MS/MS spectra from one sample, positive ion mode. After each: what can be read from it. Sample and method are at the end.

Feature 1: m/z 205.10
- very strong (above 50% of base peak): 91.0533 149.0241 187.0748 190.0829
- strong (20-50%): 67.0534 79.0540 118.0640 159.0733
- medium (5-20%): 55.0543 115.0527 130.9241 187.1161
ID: Reads as inorganic or metal-containing ion. A better scan would help confirm this. It comes off at 10.0 min.

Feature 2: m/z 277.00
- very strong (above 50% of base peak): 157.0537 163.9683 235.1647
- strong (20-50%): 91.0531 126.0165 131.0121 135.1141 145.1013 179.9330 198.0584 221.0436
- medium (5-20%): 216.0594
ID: Reads as inorganic or metal-containing ion. A better scan would help confirm this. It comes off at 10.0 min.

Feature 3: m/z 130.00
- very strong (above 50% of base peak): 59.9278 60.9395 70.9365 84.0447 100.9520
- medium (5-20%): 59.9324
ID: Reads as inorganic or metal-containing ion. It comes off at 10.0 min.

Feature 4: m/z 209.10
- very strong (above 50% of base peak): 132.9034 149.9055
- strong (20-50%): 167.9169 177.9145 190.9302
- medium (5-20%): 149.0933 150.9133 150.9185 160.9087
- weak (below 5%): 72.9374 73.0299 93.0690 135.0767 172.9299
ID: Reads as inorganic or metal-containing ion. It comes off at 10.0 min.

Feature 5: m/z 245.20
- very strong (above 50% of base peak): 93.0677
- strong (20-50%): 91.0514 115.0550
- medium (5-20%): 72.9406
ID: Reads as inorganic or metal-containing ion. A better scan would help confirm this. It comes off at 10.0 min.

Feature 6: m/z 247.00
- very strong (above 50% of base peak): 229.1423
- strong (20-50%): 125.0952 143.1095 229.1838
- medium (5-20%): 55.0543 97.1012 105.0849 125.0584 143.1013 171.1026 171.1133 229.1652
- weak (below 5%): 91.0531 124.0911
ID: Fragments with one fitting formula: 55.0543 C4H7+. It comes off at 10.0 min.

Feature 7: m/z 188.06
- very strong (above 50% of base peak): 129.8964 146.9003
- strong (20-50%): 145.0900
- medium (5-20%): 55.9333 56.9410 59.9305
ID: Reads as inorganic or metal-containing ion. It comes off at 10.0 min.

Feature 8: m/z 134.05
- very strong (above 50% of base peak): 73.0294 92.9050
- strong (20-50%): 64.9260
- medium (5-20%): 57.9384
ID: Reads as inorganic or metal-containing ion. A better scan would help confirm this. It comes off at 10.0 min.

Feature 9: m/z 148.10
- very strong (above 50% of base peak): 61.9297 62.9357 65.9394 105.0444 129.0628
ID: Reads as inorganic or metal-containing ion. A better scan would help confirm this. It comes off at 10.0 min.

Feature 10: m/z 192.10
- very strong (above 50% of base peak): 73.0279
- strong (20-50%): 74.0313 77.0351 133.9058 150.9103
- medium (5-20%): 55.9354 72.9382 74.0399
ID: Reads as inorganic or metal-containing ion. A better scan would help confirm this. It comes off at 10.0 min.

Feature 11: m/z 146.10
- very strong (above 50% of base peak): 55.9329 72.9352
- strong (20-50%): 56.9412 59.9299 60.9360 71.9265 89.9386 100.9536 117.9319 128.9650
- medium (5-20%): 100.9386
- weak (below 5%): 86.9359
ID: Reads as inorganic or metal-containing ion. It comes off at 10.0 min.

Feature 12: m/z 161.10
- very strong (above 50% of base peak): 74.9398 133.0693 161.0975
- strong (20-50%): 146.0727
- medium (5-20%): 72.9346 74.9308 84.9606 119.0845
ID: Reads as inorganic or metal-containing ion. A better scan would help confirm this. It comes off at 10.0 min.

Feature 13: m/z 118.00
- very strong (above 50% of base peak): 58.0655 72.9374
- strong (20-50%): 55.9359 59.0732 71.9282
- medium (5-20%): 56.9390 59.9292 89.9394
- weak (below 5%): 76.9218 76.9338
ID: Reads as inorganic or metal-containing ion. It comes off at 10.0 min.

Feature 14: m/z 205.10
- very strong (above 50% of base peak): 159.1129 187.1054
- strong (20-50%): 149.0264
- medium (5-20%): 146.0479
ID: Reads as inorganic or metal-containing ion. A better scan would help confirm this. It comes off at 10.0 min.

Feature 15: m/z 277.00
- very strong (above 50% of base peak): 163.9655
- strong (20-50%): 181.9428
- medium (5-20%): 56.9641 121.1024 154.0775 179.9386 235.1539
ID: Reads as inorganic or metal-containing ion. It comes off at 10.0 min.

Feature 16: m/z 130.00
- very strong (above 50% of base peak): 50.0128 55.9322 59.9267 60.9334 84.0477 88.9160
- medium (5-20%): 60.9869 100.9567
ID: Reads as inorganic or metal-containing ion. It comes off at 10.0 min.

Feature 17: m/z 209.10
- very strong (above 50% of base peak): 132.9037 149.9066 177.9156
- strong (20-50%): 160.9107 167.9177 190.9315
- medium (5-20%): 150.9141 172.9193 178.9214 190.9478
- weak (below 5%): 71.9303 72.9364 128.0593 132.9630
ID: Reads as inorganic or metal-containing ion. It comes off at 10.1 min.

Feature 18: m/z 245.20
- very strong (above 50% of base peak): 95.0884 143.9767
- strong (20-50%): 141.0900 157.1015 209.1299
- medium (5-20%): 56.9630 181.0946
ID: Reads as inorganic or metal-containing ion. A better scan would help confirm this. The spectrum may be mixed. It comes off at 10.1 min.

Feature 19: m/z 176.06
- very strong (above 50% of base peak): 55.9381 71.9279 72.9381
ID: Reads as inorganic or metal-containing ion. A better scan would help confirm this. It comes off at 10.1 min.

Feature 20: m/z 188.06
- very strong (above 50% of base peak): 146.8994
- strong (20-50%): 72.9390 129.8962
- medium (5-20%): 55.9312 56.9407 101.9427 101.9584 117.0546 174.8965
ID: Reads as inorganic or metal-containing ion. It comes off at 10.1 min.

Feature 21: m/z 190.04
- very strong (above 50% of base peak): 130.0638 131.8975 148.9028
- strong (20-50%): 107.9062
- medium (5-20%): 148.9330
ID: Reads as inorganic or metal-containing ion. A better scan would help confirm this. It comes off at 10.1 min.

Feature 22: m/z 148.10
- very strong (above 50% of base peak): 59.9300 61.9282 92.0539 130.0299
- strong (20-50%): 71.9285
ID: Reads as inorganic or metal-containing ion. A better scan would help confirm this. It comes off at 10.1 min.

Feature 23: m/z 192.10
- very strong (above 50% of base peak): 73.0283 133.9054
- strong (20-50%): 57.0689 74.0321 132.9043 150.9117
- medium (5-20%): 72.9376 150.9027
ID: Reads as inorganic or metal-containing ion. A better scan would help confirm this. It comes off at 10.1 min.

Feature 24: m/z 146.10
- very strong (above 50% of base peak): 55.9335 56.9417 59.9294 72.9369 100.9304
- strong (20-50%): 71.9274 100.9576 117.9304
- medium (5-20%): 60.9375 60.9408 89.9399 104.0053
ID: Reads as inorganic or metal-containing ion. It comes off at 10.1 min.

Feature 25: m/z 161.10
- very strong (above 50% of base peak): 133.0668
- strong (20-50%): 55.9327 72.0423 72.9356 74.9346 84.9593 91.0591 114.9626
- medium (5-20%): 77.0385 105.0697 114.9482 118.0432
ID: Reads as inorganic or metal-containing ion. A better scan would help confirm this. It comes off at 10.1 min.

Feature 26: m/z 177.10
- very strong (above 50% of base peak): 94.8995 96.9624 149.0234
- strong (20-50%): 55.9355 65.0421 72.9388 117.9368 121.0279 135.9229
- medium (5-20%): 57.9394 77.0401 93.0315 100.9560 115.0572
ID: Reads as inorganic or metal-containing ion. A better scan would help confirm this. It comes off at 10.1 min.

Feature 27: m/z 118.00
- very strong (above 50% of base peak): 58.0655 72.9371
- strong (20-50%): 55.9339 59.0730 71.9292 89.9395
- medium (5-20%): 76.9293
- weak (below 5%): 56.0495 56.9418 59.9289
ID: Reads as inorganic or metal-containing ion. It comes off at 10.1 min.

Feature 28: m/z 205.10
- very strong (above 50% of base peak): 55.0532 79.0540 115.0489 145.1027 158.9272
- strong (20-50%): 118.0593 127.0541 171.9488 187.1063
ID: Reads as inorganic or metal-containing ion. A better scan would help confirm this. It comes off at 10.1 min.

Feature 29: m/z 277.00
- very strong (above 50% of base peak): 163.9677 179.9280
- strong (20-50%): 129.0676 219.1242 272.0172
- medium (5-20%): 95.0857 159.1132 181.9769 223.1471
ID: Reads as inorganic or metal-containing ion. A better scan would help confirm this. It comes off at 10.1 min.

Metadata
Organism: Mus musculus
MS platform: ABI Sciex 5600 TripleTOF
Sample: material: serum; genotype: Ahr knockout (Ahr-/-); treatment: none (chow diet); chromatography: Reversed phase; ACQUITY UPLC BEH C18 (100 x 2.1mm,1.7um)
Data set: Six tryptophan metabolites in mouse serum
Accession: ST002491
